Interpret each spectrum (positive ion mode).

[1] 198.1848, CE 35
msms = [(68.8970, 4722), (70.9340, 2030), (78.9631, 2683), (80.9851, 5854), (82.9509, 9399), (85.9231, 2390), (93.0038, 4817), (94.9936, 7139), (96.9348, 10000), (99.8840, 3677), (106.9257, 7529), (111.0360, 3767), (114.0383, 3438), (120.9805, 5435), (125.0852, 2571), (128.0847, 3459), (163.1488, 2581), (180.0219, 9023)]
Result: No formula scored well. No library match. The spectrum may be mixed. RT = 21.6 min

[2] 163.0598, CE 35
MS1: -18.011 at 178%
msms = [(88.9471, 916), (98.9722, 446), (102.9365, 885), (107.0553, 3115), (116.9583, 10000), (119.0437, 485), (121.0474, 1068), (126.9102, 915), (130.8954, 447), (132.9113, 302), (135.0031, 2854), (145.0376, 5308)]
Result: Best ion formula, uncertain: C6H11O5+. A better scan would help confirm this. Much of the strong signal is not assigned to this ion. RT = 22.9 min

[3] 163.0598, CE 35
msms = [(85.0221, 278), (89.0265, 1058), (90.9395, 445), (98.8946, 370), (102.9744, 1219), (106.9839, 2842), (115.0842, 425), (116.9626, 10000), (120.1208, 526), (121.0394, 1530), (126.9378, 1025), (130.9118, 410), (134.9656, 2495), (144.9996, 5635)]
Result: Best ion formula, uncertain: C6H11O5+. A better scan would help confirm this. Much of the strong signal is not assigned to this ion. The spectrum may be mixed. RT = 21.8 min

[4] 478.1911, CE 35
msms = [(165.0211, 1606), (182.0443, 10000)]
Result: Tentative formulas, best first: C20H32NO12+ (70% of fragment height). The first would be C20H28O12 as [M+NH4]+. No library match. RT = 21.7 min

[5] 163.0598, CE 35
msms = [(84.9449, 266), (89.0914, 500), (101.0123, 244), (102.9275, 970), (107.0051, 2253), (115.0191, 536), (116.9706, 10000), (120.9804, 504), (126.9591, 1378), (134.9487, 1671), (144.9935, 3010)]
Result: Best ion formula, uncertain: C6H11O5+. This ion alone may not settle the call. Much of the strong signal is not assigned to this ion. The spectrum may be mixed. RT = 20.6 min

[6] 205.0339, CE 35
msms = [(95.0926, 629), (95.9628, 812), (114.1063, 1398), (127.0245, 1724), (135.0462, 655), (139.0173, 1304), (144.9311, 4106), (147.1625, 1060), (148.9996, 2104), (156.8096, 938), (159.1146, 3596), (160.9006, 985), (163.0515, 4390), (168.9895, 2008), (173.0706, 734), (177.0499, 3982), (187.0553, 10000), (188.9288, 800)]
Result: Best ion formula, uncertain: C7H9O7+. This ion alone may not settle the call. Much of the strong signal is not assigned to this ion. The spectrum may be mixed. RT = 21.0 min

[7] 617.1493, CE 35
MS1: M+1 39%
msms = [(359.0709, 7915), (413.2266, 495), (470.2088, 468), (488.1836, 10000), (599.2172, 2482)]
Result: Tentative formulas, best first: C33H31O8P2+ (77% of fragment height). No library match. RT = 23.1 min

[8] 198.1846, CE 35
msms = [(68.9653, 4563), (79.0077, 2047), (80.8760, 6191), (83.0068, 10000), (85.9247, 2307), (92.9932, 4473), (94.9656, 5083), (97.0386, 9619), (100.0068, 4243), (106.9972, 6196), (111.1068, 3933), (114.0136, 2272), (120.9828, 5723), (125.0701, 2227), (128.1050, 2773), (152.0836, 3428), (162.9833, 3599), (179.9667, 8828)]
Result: No formula scored well. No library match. RT = 23.7 min

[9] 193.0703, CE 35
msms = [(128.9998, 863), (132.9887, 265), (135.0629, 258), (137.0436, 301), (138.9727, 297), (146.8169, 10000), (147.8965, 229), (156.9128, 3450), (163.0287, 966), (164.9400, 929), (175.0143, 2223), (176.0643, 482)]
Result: Best ion formula, uncertain: C7H13O6+. A better scan would help confirm this. Much of the strong signal is not assigned to this ion. RT = 22.4 min

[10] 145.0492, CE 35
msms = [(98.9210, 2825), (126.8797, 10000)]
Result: Ion formula C6H9O4+; adduct and structure open. A better scan would help confirm this. Much of the strong signal is not assigned to this ion. RT = 21.9 min

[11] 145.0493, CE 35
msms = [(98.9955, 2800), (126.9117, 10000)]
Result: Best ion formula, uncertain: C6H9O4+. This ion alone may not settle the call. Much of the strong signal is not assigned to this ion. The spectrum may be mixed. RT = 21.9 min

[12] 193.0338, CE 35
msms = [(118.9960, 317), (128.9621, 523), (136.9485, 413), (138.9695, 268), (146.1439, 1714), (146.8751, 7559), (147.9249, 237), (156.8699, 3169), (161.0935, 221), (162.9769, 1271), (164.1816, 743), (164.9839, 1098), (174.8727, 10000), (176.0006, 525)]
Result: Likely inorganic or metal-containing ion. The spectrum may be mixed. RT = 20.9 min

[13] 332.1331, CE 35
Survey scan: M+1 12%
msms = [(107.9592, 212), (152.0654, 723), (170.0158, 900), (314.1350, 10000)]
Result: Best ion formula, uncertain: C14H22NO8+. A better scan would help confirm this. Much of the strong signal is not assigned to this ion. RT = 22.0 min

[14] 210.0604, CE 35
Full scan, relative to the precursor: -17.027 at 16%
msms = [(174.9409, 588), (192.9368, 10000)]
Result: Ion formula C6H12NO7+; adduct and structure open. A better scan would help confirm this. Much of the strong signal is not assigned to this ion. RT = 20.8 min

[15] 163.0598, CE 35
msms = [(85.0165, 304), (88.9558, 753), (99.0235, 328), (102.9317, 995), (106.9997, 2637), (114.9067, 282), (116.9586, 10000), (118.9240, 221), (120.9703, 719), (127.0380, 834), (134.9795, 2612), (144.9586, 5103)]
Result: Best ion formula, uncertain: C6H11O5+. This ion alone may not settle the call. Much of the strong signal is not assigned to this ion. The spectrum may be mixed. RT = 23.5 min

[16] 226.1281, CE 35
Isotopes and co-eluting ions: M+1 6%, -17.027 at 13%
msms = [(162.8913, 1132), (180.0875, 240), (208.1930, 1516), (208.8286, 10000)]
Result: Best ion formula, uncertain: C8H20NO6+. This ion alone may not settle the call. Much of the strong signal is not assigned to this ion. RT = 22.8 min

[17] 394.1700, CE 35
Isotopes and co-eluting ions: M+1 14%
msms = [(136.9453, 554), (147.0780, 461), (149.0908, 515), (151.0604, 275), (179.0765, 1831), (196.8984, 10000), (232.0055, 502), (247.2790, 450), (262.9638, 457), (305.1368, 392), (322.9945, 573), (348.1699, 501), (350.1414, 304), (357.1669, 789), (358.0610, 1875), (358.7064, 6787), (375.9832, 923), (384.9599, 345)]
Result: Best ion formula, uncertain: C16H28NO10+. A better scan would help confirm this. Much of the strong signal is not assigned to this ion. RT = 26.1 min

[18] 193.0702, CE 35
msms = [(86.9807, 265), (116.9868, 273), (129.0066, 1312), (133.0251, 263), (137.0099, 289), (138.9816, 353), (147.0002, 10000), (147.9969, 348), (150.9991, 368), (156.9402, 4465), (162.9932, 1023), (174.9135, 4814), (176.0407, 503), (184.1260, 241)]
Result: Best ion formula, uncertain: C7H13O6+. A better scan would help confirm this. Much of the strong signal is not assigned to this ion. The spectrum may be mixed. RT = 20.8 min

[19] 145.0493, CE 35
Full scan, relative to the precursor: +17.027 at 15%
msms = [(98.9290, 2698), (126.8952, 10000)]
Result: Ion formula C6H9O4+; adduct and structure open. A better scan would help confirm this. Much of the strong signal is not assigned to this ion. RT = 20.8 min

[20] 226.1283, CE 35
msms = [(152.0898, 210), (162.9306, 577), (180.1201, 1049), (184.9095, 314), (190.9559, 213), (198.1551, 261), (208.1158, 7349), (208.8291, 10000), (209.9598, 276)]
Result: Best ion formula, uncertain: C8H20NO6+. A better scan would help confirm this. Much of the strong signal is not assigned to this ion. RT = 22.3 min

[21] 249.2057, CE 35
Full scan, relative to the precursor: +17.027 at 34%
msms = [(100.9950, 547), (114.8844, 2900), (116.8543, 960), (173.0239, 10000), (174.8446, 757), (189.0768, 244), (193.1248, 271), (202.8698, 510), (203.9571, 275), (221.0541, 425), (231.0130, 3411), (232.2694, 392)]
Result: Ion formula C13H29O4+; adduct and structure open. A better scan would help confirm this. Much of the strong signal is not assigned to this ion. RT = 24.3 min

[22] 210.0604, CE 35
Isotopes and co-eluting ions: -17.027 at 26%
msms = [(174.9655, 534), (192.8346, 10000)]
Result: Ion formula C6H12NO7+; adduct and structure open. A better scan would help confirm this. Much of the strong signal is not assigned to this ion. RT = 21.4 min

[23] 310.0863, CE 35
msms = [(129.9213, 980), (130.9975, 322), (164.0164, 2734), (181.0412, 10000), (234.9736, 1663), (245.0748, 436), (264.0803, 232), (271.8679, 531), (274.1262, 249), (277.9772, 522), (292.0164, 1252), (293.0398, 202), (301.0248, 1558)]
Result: Tentative formulas, best first: C13H16N3O4S+ (41% of fragment height). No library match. RT = 23.3 min

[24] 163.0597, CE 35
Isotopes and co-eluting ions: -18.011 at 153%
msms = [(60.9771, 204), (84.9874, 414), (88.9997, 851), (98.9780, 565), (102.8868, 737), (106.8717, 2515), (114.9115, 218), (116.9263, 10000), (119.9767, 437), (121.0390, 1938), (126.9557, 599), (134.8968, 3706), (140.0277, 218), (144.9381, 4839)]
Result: Best ion formula, uncertain: C6H11O5+. This ion alone may not settle the call. Much of the strong signal is not assigned to this ion. RT = 22.3 min

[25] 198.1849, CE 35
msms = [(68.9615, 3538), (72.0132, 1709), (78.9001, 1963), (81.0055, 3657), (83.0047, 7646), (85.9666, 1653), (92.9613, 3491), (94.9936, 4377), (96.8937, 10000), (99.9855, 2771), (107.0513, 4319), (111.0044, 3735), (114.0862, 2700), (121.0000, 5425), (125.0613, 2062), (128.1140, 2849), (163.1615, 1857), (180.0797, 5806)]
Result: Best ion formula, uncertain: C12H24NO+. Much of the strong signal is not assigned to this ion. RT = 23.1 min

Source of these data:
Listed for the study as a whole: Petroselinum crispum, blank sample
Mass spectrometer: LTQ-FT (Thermo Fisher Scientific)
Run details: cultivar: Paramount; tissue: shoot; organism: Petroselinum crispum
Title: LC-MS analysis of parsley
